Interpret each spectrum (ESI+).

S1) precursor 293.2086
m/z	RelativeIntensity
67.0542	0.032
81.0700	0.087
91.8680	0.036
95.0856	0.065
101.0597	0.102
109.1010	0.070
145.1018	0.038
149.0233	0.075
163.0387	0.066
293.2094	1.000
C16H30NaO3+; most likely C16H30O3 as [M+Na]+. No structure assigned. Another ion of the same compound would help confirm this. Estimated probability 0.89. Eluted at 1396 s.
Assigned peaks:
m/z 293.2094 C16H30NaO3+ (precursor)
m/z 145.1018 C11H13+ (C5H17NaO3 lost)
m/z 109.1010 C8H13+ (C8H17NaO3 lost)
m/z 101.0597 C5H9O2+ (C11H21NaO lost)
m/z 95.0856 C7H11+ (C9H19NaO3 lost)
m/z 81.0700 C6H9+
m/z 67.0542 C5H7+

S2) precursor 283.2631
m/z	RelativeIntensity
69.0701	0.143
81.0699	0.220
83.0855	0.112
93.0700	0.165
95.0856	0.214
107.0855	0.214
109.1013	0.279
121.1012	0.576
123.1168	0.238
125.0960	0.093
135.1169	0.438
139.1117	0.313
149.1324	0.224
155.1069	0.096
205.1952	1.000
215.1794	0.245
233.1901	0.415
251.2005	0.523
C18H35O2+; most likely C18H34O2 as [M+H]+. No structure assigned. Estimated probability 0.82. Eluted at 1396 s.
Assigned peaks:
m/z 205.1952 C15H25+ (C3H10O2 lost)
m/z 155.1069 C9H15O2+ (C9H20 lost)
m/z 149.1324 C11H17+ (C7H18O2 lost)
m/z 139.1117 C9H15O+ (C9H20O lost)
m/z 135.1169 C10H15+ (C8H20O2 lost)
m/z 125.0960 C8H13O+ (C10H22O lost)
m/z 123.1168 C9H15+ (C9H20O2 lost)
m/z 121.1012 C9H13+ (C9H22O2 lost)
m/z 109.1013 C8H13+ (C10H22O2 lost)
m/z 107.0855 C8H11+ (C10H24O2 lost)
m/z 95.0856 C7H11+ (C11H24O2 lost)
m/z 93.0700 C7H9+ (C11H26O2 lost)
m/z 83.0855 C6H11+
m/z 81.0699 C6H9+
m/z 69.0701 C5H9+

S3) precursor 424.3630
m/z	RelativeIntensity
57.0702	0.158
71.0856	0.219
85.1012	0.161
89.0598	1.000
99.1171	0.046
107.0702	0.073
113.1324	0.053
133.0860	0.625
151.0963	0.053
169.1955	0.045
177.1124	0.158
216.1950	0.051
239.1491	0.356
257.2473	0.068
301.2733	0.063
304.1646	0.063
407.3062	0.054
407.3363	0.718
[M+NH4]+ of C22H46O6; probably Laureth-5, CCCCCCCCCCCCOCCOCCOCCOCCOCCO or a near isomer. Estimated probability 0.74. Eluted at 1396 s.
Chance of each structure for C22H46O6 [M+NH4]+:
Laureth-5, CCCCCCCCCCCCOCCOCCOCCOCCOCCO (0.74)
something else (0.26)
Assigned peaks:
m/z 407.3363 C22H47O6+ (NH3 lost)
m/z 239.1491 C10H23O6+ (C12H27N lost)
m/z 216.1950 C12H26NO2+
m/z 169.1955 C12H25+
m/z 151.0963 C6H15O4+
m/z 113.1324 C8H17+
m/z 107.0702 C4H11O3+
m/z 99.1171 C7H15+
m/z 85.1012 C6H13+
m/z 71.0856 C5H11+
m/z 57.0702 C4H9+

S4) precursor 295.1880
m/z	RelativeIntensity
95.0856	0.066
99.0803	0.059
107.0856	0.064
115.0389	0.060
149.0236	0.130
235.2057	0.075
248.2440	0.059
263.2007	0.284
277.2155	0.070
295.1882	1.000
Ion formula probably C15H28NaO4+. Another ion of the same compound would help confirm this. Eluted at 1398 s.

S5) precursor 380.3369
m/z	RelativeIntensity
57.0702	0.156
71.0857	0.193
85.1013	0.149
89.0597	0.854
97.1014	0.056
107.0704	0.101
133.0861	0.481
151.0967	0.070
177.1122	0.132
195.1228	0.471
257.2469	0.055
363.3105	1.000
[M+NH4]+ of C20H42O5; probably 3,6,9,12-Tetraoxatetracosan-1-ol, CCCCCCCCCCCCOCCOCCOCCOCCO or a near isomer. Estimated probability 0.81. Eluted at 1399 s.
Chance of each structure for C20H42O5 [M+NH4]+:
3,6,9,12-Tetraoxatetracosan-1-ol, CCCCCCCCCCCCOCCOCCOCCOCCO (0.81)
2-[2-[2-[2-(3-methylundecoxy)ethoxy]ethoxy]ethoxy]ethanol, CCCCCCCCC(C)CCOCCOCCOCCOCCO (0.06)
something else (0.13)
Assigned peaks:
m/z 363.3105 C20H43O5+ (NH3 lost)
m/z 195.1228 C8H19O5+ (C12H27N lost)
m/z 151.0967 C6H15O4+
m/z 107.0704 C4H11O3+
m/z 97.1014 C7H13+
m/z 85.1013 C6H13+
m/z 71.0857 C5H11+
m/z 57.0702 C4H9+

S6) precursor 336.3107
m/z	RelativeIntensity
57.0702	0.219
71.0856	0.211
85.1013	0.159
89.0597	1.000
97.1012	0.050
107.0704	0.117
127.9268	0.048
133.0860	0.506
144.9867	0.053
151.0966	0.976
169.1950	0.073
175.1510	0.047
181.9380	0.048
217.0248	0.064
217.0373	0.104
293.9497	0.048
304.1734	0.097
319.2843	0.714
Tentatively Triethylene Glycol Monododecyl Ether, CCCCCCCCCCCCOCCOCCOCCO or a related isomer (C18H38O4, [M+NH4]+). Class: Organooxygen compounds. Estimated probability 0.62. Eluted at 1400 s.
Chance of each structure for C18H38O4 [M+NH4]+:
Triethylene Glycol Monododecyl Ether, CCCCCCCCCCCCOCCOCCOCCO (0.62)
2-[2-[2-(10-methylundecoxy)ethoxy]ethoxy]ethanol, CC(C)CCCCCCCCCOCCOCCOCCO (0.06)
2-[2-[2-(3-methylundecoxy)ethoxy]ethoxy]ethanol, CCCCCCCCC(C)CCOCCOCCOCCO (0.05)
2-[2-[2-(9-methylundecoxy)ethoxy]ethoxy]ethanol, CCC(C)CCCCCCCCOCCOCCOCCO (0.04)
2-[2-[2-(5-methylundecoxy)ethoxy]ethoxy]ethanol, CCCCCCC(C)CCCCOCCOCCOCCO (0.03)
something else (0.20)
Assigned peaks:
m/z 319.2843 C18H39O4+ (NH3 lost)
m/z 169.1950 C12H25+ (C6H17NO4 lost)
m/z 151.0966 C6H15O4+ (C12H27N lost)
m/z 107.0704 C4H11O3+
m/z 97.1012 C7H13+
m/z 85.1013 C6H13+
m/z 71.0856 C5H11+
m/z 57.0702 C4H9+

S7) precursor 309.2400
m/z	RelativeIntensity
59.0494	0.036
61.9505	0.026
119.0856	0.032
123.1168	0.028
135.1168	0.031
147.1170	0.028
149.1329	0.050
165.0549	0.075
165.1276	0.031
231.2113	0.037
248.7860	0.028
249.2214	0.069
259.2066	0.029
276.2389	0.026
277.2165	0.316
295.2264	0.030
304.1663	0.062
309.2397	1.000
Low-mass fragments fit 59.0494 C3H7O+. Eluted at 1402 s.

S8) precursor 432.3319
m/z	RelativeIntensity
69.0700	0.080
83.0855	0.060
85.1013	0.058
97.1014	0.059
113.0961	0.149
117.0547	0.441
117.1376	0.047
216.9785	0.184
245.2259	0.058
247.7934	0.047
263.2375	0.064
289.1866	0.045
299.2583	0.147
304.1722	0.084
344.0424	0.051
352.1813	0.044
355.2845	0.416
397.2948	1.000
Ion formula probably C23H46NO6+. Eluted at 1402 s.
Assigned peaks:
m/z 397.2948 C23H41O5+ (H2O + NH3 lost)
m/z 355.2845 C21H39O4+ (C2H7NO2 lost)
m/z 299.2583 C18H35O3+ (C5H11NO3 lost)
m/z 117.0547 C5H9O3+
m/z 113.0961 C7H13O+
m/z 97.1014 C7H13+
m/z 85.1013 C6H13+
m/z 83.0855 C6H11+
m/z 69.0700 C5H9+

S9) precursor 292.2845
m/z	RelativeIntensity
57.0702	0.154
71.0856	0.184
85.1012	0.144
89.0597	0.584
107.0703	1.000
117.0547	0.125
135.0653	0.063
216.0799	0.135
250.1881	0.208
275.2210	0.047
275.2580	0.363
Tentatively 2-(2-dodecoxyethoxy)ethanol, CCCCCCCCCCCCOCCOCCO or a related isomer (C16H34O3, [M+NH4]+). Estimated probability 0.51. Eluted at 1404 s.
Chance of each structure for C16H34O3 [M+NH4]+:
2-(2-dodecoxyethoxy)ethanol, CCCCCCCCCCCCOCCOCCO (0.51)
2-[2-(10-methylundecoxy)ethoxy]ethanol, CC(C)CCCCCCCCCOCCOCCO (0.04)
2-[2-(9-methylundecoxy)ethoxy]ethanol, CCC(C)CCCCCCCCOCCOCCO (0.03)
something else (0.42)
Assigned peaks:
m/z 275.2580 C16H35O3+ (NH3 lost)
m/z 107.0703 C4H11O3+ (C12H27N lost)
m/z 85.1012 C6H13+
m/z 71.0856 C5H11+
m/z 57.0702 C4H9+

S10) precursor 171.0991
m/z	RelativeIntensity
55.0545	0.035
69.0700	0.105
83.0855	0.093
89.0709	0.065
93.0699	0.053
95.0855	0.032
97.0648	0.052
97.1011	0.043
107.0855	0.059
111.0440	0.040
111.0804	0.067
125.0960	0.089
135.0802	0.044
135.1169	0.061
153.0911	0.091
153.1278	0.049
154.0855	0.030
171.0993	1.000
Low-mass fragments fit 111.0440 C6H7O2+, 97.0648 C6H9O+. Eluted at 1405 s.

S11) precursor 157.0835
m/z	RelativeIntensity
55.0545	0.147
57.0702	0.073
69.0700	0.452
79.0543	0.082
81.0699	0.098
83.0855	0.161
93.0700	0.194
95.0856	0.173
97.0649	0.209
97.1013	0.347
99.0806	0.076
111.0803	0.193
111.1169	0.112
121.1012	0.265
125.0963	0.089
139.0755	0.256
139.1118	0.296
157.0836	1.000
C6H14NaO3+; most likely C6H14O3 as [M+Na]+. No structure assigned. Eluted at 1405 s.

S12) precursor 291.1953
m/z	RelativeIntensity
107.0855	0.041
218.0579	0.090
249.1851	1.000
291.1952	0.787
Ion formula probably C18H27O3+. Estimated probability 0.81. Eluted at 1406 s.
Chance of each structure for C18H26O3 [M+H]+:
C=C1CC(C)(C(C)(C)C)C(=O)C2C1C(C(C)=O)C2C(C)=O (0.11)
COc1cc(C)c(OC(C)=O)c2c1C(C)CCC2C(C)C (0.06)
something else (0.83)
Assigned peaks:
m/z 291.1952 C18H27O3+ (precursor)
m/z 249.1851 C16H25O2+ (C2H2O lost)
m/z 107.0855 C8H11+ (C10H16O3 lost)

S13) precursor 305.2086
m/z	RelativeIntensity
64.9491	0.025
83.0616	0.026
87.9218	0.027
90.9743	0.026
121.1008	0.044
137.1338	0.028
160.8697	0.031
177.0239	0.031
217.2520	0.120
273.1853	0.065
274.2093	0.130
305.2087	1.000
The ion is C17H30NaO3+. Another ion of the same compound would help confirm this. Eluted at 1408 s.

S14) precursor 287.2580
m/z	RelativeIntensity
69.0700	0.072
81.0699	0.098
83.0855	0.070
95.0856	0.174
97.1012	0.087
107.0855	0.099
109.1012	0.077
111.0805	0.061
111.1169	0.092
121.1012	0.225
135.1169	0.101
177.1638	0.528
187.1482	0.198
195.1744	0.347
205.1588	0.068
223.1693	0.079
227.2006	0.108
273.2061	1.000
C17H35O3+; most likely C17H34O3 as [M+H]+. No structure assigned. Some main peaks are unassigned, so the spectrum may be mixed. Eluted at 1409 s.

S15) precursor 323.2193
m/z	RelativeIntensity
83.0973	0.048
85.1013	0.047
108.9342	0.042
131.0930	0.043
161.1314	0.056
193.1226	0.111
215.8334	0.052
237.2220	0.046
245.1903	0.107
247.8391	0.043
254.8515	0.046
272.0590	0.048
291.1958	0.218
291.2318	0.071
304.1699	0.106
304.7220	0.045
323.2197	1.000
The ion is C17H32NaO4+. Another ion of the same compound would help confirm this. Eluted at 1409 s.

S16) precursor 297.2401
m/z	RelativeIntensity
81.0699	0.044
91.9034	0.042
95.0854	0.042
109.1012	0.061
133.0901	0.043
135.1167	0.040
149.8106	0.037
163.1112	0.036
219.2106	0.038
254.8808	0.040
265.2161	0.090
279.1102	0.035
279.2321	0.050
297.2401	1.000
The ion is C16H34NaO3+. Another ion of the same compound would help confirm this. Eluted at 1410 s.

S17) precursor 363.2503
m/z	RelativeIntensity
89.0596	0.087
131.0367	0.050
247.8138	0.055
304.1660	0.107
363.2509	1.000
The ion is C20H36NaO4+. Another ion of the same compound would help confirm this. Eluted at 1410 s.

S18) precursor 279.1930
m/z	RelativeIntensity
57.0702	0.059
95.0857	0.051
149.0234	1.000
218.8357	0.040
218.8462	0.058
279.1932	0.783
The ion is C15H28NaO3+. Another ion of the same compound would help confirm this. Eluted at 1410 s.

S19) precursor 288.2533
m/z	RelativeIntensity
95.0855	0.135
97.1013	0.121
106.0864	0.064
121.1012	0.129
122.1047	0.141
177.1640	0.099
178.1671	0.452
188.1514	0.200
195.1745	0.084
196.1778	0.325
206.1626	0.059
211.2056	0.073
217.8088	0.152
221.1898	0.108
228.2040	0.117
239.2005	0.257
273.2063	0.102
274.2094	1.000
C16H34NO3+; most likely C16H30O3 as [M+NH4]+. No structure assigned. Some main peaks are unassigned, so the spectrum may be mixed. Eluted at 1415 s.

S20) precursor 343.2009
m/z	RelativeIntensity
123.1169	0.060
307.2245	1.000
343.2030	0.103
Losses from the precursor: HCl to 307.2245. Low-mass fragments fit 123.1169 C9H15+. Eluted at 1415 s.

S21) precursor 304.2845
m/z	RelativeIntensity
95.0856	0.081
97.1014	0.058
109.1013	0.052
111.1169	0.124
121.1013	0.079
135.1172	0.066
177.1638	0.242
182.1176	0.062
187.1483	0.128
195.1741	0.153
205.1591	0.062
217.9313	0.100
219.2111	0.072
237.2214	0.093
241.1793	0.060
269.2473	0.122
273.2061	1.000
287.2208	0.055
Ion formula probably C17H38NO3+. The call may need more than this one scan. Some main peaks are unassigned, so the spectrum may be mixed. Eluted at 1417 s.

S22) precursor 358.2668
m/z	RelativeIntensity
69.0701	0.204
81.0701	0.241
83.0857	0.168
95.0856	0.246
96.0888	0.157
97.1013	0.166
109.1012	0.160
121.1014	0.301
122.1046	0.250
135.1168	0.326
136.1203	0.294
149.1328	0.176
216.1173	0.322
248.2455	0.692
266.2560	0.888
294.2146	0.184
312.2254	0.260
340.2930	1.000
The ion is C20H37O5+. What was isolated is the M+1 isotope of that ion. Eluted at 1420 s.

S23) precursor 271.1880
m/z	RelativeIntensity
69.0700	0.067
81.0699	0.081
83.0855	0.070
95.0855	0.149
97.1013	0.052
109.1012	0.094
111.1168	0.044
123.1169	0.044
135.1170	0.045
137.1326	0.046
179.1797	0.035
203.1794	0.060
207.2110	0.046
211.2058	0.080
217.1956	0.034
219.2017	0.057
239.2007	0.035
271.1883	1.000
C13H28NaO4+; most likely C13H28O4 as [M+Na]+. No structure assigned. Another ion of the same compound would help confirm this. Estimated probability 0.80. Eluted at 1421 s.
Assigned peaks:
m/z 271.1883 C13H28NaO4+ (precursor)
m/z 179.1797 C13H23+ (H5NaO4 lost)
m/z 137.1326 C10H17+ (C3H11NaO4 lost)
m/z 135.1170 C10H15+ (C3H13NaO4 lost)
m/z 123.1169 C9H15+ (C4H13NaO4 lost)
m/z 111.1168 C8H15+ (C5H13NaO4 lost)
m/z 109.1012 C8H13+ (C5H15NaO4 lost)
m/z 97.1013 C7H13+ (C6H15NaO4 lost)
m/z 95.0855 C7H11+ (C6H17NaO4 lost)
m/z 83.0855 C6H11+ (C7H17NaO4 lost)
m/z 81.0699 C6H9+ (C7H19NaO4 lost)
m/z 69.0700 C5H9+

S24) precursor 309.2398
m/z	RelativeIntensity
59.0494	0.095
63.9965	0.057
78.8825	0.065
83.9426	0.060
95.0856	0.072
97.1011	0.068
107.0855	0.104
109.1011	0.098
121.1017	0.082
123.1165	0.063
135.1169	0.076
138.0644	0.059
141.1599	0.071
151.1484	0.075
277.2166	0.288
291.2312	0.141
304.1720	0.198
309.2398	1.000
Low-mass fragments fit 109.1011 C8H13+, 107.0855 C8H11+, 97.1011 C7H13+, 95.0856 C7H11+, 59.0494 C3H7O+. Eluted at 1424 s.

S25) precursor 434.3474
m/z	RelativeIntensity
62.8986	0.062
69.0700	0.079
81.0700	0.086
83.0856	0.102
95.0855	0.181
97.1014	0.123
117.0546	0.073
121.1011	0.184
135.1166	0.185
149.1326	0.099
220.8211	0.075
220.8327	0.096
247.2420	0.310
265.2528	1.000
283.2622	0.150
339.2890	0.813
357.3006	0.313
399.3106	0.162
C23H48NO6+; most likely C23H44O6 as [M+NH4]+. No structure assigned. Estimated probability 0.97. Eluted at 1426 s.
Assigned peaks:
m/z 399.3106 C23H43O5+ (H2O + NH3 lost)
m/z 357.3006 C21H41O4+ (C2H7NO2 lost)
m/z 339.2890 C21H39O3+ (C2H9NO3 lost)
m/z 149.1326 C11H17+
m/z 135.1166 C10H15+
m/z 121.1011 C9H13+
m/z 117.0546 C5H9O3+
m/z 97.1014 C7H13+
m/z 95.0855 C7H11+
m/z 83.0856 C6H11+
m/z 81.0700 C6H9+
m/z 69.0700 C5H9+

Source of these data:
Listed for the study as a whole: Synechococcus, environmental samples
Instrument: Q Exactive HF
Preparation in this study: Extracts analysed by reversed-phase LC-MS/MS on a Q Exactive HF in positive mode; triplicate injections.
Method: positive mode LC-MS/MS, Q Exactive HF
Data set: DOM Interlab-LCMS 2021 - Lab24
Tags: InterLab Study, DOM
